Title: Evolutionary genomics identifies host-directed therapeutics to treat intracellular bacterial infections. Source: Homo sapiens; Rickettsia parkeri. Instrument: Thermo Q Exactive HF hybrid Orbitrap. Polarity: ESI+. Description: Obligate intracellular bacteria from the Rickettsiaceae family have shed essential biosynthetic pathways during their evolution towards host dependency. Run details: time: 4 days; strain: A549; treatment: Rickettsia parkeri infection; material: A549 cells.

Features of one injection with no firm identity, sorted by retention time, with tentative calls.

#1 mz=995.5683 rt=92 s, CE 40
strong (>30%): 509.2802 [C22H48NaO7P2+]
medium (5-30%): 453.2176 [C18H40NaO7P2+]
ID: [2M+Na]+ of C29H43O4P; best candidate, uncertain: CC(C)(C)c1cc2c(c(C(C)(C)C)c1)OP(=O)(O)Oc1c(cc(C(C)(C)C)cc1C(C)(C)C)C2. Another ion of the same compound would help confirm this. (p = 0.57)

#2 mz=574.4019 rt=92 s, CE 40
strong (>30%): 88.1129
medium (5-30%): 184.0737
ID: Fragments with one fitting formula: 88.1129 C5H14N+. Tentative formulas, best first: C34H57NO4P+ (87% of fragment height).

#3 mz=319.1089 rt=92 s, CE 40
strong (>30%): 319.1093 [C19H15N2O3+ (precursor)] 263.0472 57.0708
medium (5-30%): 183.0808 [C13H11O+] 165.0706 [C13H9+]
weak (<5%): 311.1357 187.2404 106.8838 89.0604
ID: Tentative composition C19H15N2O3+. (p = 0.60)
